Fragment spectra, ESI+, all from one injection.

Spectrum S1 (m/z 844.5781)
mass: 115.0760 intensity: 3 label: C6H11O2+
mass: 117.0909 intensity: 4 label: C6H13O2+
mass: 389.2491 intensity: 3
mass: 447.2950 intensity: 4
mass: 505.3269 intensity: 3
mass: 563.3738 intensity: 4 label: C36H51O5+
mass: 679.4554 intensity: 3
mass: 737.4908 intensity: 4
mass: 795.5406 intensity: 3
mass: 844.5776 intensity: 100 label: precursor
Annotation: Tentative composition C49H83NO8P+. A better scan would help confirm this. Eluted at 10.6 min.

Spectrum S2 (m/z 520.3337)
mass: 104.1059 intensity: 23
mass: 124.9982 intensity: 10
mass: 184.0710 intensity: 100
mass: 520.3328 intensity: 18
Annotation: Ion formula C26H51NO7P+; adduct and structure open. Eluted at 6.8 min.

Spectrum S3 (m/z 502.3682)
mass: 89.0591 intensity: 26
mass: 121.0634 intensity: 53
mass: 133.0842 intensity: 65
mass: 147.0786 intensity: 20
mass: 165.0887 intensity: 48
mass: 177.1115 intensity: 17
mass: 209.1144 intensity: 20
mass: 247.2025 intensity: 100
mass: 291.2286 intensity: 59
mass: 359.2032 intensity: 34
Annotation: Tentative composition C27H52NO7+. Another ion of the same compound would help confirm this. Much of the strong signal is not assigned to this ion. Eluted at 7.7 min.

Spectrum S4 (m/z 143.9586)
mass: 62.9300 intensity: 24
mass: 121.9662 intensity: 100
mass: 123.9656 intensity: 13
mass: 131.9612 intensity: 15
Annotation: Likely inorganic or metal-containing ion. Eluted at 12.5 min.

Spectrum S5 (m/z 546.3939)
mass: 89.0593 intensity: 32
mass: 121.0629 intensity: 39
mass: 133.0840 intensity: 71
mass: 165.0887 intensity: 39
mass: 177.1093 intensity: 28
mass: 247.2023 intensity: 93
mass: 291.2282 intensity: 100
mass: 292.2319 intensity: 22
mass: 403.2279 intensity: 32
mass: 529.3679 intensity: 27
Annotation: Tentative composition C29H56NO8+. A better scan would help confirm this. Much of the strong signal is not assigned to this ion. Eluted at 7.6 min.

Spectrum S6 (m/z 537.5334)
mass: 281.2936 intensity: 11 label: C18H37N2+
mass: 282.2780 intensity: 100 label: C18H36NO+
mass: 283.2812 intensity: 22
mass: 299.3044 intensity: 22 label: C18H39N2O+
Annotation: [M+H]+ of C34H68N2O2; a weak lead is N-[2-(hexadecanoylamino)ethyl]hexadecanamide, CCCCCCCCCCCCCCCC(=O)NCCNC(=O)CCCCCCCCCCCCCCC or something close to it. Class: Fatty Acyls. Eluted at 12.0 min.
Candidates for C34H68N2O2 [M+H]+, with the chance of each: N-[2-(hexadecanoylamino)ethyl]hexadecanamide, CCCCCCCCCCCCCCCC(=O)NCCNC(=O)CCCCCCCCCCCCCCC, p=0.68 | other, p=0.32

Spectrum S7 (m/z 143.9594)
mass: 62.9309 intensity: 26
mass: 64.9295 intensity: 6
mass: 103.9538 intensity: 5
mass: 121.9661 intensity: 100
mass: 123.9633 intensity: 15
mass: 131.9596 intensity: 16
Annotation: Likely inorganic or metal-containing ion. Eluted at 13.0 min.

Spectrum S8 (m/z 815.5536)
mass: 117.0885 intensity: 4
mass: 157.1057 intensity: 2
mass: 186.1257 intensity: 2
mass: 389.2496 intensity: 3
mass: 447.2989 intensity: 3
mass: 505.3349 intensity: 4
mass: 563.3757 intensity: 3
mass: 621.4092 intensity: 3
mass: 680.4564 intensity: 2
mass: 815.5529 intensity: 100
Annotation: Tentative composition C41H81N2NaO10P+. Another ion of the same compound would help confirm this. Eluted at 10.3 min.

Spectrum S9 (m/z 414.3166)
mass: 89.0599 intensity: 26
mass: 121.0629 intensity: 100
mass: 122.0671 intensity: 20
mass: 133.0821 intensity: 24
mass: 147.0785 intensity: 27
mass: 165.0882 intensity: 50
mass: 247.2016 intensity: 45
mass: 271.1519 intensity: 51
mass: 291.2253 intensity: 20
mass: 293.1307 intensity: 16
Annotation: Tentative composition C23H44NO5+. A better scan would help confirm this. Much of the strong signal is not assigned to this ion. Eluted at 7.7 min.

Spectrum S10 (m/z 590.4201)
mass: 89.0594 intensity: 41
mass: 121.0638 intensity: 26 label: C8H9O+
mass: 133.0848 intensity: 79
mass: 165.0887 intensity: 32
mass: 177.1101 intensity: 37
mass: 247.2030 intensity: 94 label: C17H27O+
mass: 291.2286 intensity: 100 label: C19H31O2+
mass: 292.2330 intensity: 22
mass: 447.2518 intensity: 20
mass: 573.3924 intensity: 27
Annotation: [M+NH4]+ of C31H56O9; a weak lead is CCCCCCCCCc1ccc(OCCOCCOCCOCCOCCOCCOCCOCCO)cc1 or something close to it. Class: Benzene and substituted derivatives. Eluted at 7.6 min.
Candidates for C31H56O9 [M+NH4]+, with the chance of each: CCCCCCC(C)(C)c1ccc(OCCOCCOCCOCCOCCOCCOCCOCCO)cc1, p=0.19 | CCCCCCCCCc1ccc(OCCOCCOCCOCCOCCOCCOCCOCCO)cc1, p=0.19 | other, p=0.62

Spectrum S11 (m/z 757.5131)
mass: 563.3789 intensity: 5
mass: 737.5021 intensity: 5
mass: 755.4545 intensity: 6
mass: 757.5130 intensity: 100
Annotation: Tentative composition C43H75NaO7P+. Another ion of the same compound would help confirm this. Eluted at 10.0 min.

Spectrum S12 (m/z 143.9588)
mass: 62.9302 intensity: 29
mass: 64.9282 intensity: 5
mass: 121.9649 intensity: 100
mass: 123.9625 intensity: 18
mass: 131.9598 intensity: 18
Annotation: Likely inorganic or metal-containing ion. Eluted at 12.6 min.

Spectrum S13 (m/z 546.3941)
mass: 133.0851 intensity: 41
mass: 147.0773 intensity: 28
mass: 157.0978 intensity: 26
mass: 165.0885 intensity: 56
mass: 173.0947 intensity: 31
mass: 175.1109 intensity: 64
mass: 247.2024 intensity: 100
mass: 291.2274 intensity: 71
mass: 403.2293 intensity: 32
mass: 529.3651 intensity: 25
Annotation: Tentative composition C29H56NO8+. A better scan would help confirm this. Eluted at 7.7 min.

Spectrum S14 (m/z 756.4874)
mass: 200.1268 intensity: 3 label: C10H18NO3+
mass: 533.3262 intensity: 3 label: C27H49O10+
mass: 591.3684 intensity: 4 label: C30H55O11+
mass: 649.4097 intensity: 4 label: C33H61O12+
mass: 733.9769 intensity: 4
mass: 756.4878 intensity: 100 label: precursor
Annotation: Tentative composition C40H70NO12+. Eluted at 10.3 min.
Candidates for C40H69NO12 [M+H]+, with the chance of each: Mitemcinal, CCC1OC(=O)C(C)C(OC2CC(C)(OC)C(O)C(C)O2)C(C)C(OC2OC(C)CC(N(C)C(C)C)C2O)C2(C)CC(C)=C(O2)C(C)C(=O)C1(C)OC, p=0.32 | other, p=0.68

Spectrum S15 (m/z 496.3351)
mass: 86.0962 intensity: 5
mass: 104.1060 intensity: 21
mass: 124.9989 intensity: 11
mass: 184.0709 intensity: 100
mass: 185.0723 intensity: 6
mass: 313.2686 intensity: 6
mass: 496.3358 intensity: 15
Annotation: Tentative composition C24H51NO7P+. A better scan would help confirm this. Eluted at 7.0 min.

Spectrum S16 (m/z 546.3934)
mass: 89.0595 intensity: 31
mass: 121.0641 intensity: 39 label: C8H9O+
mass: 133.0846 intensity: 82
mass: 165.0890 intensity: 39
mass: 177.1108 intensity: 36
mass: 209.1143 intensity: 23
mass: 247.2030 intensity: 100 label: C17H27O+
mass: 291.2282 intensity: 96
mass: 403.2284 intensity: 39 label: C20H35O8+
mass: 529.3680 intensity: 28 label: C29H53O8+
Annotation: [M+NH4]+ of C29H52O8; a weak lead is CCCCCCCCCc1ccc(OCCOCCOCCOCCOCCOCCOCCO)cc1 or something close to it. Eluted at 7.6 min.
Candidates for C29H52O8 [M+NH4]+, with the chance of each: CCCCCCCCCc1ccc(OCCOCCOCCOCCOCCOCCOCCO)cc1, p=0.21 | CCCCCCC(C)(C)c1ccc(OCCOCCOCCOCCOCCOCCOCCO)cc1, p=0.17 | other, p=0.62

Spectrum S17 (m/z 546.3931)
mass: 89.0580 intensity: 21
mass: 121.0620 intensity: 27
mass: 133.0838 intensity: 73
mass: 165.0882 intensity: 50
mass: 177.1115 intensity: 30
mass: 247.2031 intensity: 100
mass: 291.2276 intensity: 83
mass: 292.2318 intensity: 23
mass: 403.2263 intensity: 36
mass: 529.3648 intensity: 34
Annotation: Precursor loses NH3 to 529.3648. Formula: undetermined. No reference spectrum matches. Eluted at 7.6 min.

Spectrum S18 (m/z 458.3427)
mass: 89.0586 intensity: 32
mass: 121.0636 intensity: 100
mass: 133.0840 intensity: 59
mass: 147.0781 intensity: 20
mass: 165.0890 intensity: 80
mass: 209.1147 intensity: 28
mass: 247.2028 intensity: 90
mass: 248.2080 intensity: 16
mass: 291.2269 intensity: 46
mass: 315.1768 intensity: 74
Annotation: Tentative composition C25H48NO6+. A better scan would help confirm this. Much of the strong signal is not assigned to this ion. Eluted at 7.7 min.

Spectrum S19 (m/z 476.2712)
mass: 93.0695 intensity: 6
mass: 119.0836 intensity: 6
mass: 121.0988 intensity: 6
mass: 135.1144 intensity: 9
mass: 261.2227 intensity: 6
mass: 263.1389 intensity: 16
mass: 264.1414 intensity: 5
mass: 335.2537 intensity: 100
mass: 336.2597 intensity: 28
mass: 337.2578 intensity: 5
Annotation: Precursor loses C2H8NO4P to 335.2537. By mass alone: 93.0695 C7H9+. Formula: undetermined. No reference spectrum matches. Eluted at 6.4 min.

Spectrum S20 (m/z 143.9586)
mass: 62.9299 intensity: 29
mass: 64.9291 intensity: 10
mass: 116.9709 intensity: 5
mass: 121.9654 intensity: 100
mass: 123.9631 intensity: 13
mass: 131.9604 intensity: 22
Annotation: Likely inorganic or metal-containing ion. Eluted at 12.3 min.

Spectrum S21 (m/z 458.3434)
mass: 121.0633 intensity: 70 label: C8H9O+
mass: 133.0863 intensity: 48
mass: 135.0792 intensity: 28 label: C9H11O+
mass: 147.0802 intensity: 29 label: C10H11O+
mass: 165.0879 intensity: 57
mass: 177.1073 intensity: 33
mass: 209.1158 intensity: 34 label: C12H17O3+
mass: 247.2035 intensity: 79 label: C17H27O+
mass: 291.2252 intensity: 38
mass: 315.1767 intensity: 100
Annotation: Ion C25H48NO6+, likely [M+NH4]+ of C25H44O6; structure open. Eluted at 7.6 min.
Candidates for C25H44O6 [M+NH4]+, with the chance of each: CCCCCCC(C)(C)c1ccc(OCCOCCOCCOCCOCCO)cc1, p=0.43 | CCCCCCCCCc1ccc(OCCOCCOCCOCCOCCO)cc1, p=0.11 | CCCCCC(C)(CC)c1ccc(OCCOCCOCCOCCOCCO)cc1, p=0.04 | CCC(C)CCC(CC)c1ccc(OCCOCCOCCOCCOCCO)cc1, p=0.04 | other, p=0.38

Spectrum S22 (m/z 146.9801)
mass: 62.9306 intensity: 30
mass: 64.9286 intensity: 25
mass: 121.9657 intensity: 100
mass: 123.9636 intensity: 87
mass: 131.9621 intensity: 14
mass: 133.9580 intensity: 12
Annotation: Likely inorganic or metal-containing ion. Eluted at 13.1 min.

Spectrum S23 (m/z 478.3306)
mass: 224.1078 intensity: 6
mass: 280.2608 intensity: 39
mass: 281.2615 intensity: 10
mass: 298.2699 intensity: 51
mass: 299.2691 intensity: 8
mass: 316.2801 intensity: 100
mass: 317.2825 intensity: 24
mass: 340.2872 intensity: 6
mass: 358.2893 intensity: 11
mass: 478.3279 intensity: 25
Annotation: Precursor loses C6H10O5 to 316.2801, C6H12O6 to 298.2699. Formula: undetermined. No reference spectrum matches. Eluted at 5.9 min.

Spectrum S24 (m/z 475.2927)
mass: 251.0446 intensity: 77 label: C12H12O4P+
mass: 252.0488 intensity: 12
mass: 307.1071 intensity: 100 label: C16H20O4P+
mass: 308.1070 intensity: 14
mass: 363.1676 intensity: 83
mass: 364.1719 intensity: 29
mass: 419.2230 intensity: 10
mass: 420.2370 intensity: 5
Annotation: Ion C28H44O4P+, likely [M+H]+ of C28H43O4P; structure open. Class: Organic phosphoric acids and derivatives. Eluted at 8.4 min.
Candidates for C28H43O4P [M+H]+, with the chance of each: bis(2,4-ditert-butylphenyl) hydrogen phosphate, CC(C)(C)c1ccc(OP(=O)(O)Oc2ccc(C(C)(C)C)cc2C(C)(C)C)c(C(C)(C)C)c1, p=0.30 | bis(2,6-ditert-butylphenyl) hydrogen phosphate, CC(C)(C)c1cccc(C(C)(C)C)c1OP(=O)(O)Oc1c(C(C)(C)C)cccc1C(C)(C)C, p=0.07 | CC(C)(C)CC(C)(C)c1ccc(OP(=O)(O)Oc2ccc(C(C)(C)CC(C)(C)C)cc2)cc1, p=0.04 | bis(3,5-ditert-butylphenyl) hydrogen phosphate, CC(C)(C)c1cc(OP(=O)(O)Oc2cc(C(C)(C)C)cc(C(C)(C)C)c2)cc(C(C)(C)C)c1, p=0.03 | other, p=0.56

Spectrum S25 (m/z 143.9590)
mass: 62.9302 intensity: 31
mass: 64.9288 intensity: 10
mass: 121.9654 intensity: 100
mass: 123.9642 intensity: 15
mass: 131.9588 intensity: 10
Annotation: Likely inorganic or metal-containing ion. Eluted at 12.9 min.

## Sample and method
Source given for the study: food metagenome
MS platform: maXis
Study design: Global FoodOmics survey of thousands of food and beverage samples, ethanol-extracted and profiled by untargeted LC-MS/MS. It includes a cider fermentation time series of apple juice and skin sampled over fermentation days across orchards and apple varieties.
Material: food
Method: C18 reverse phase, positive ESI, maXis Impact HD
Extract: ethanol-water
Study: GFOP - Food - Plate1-26;28
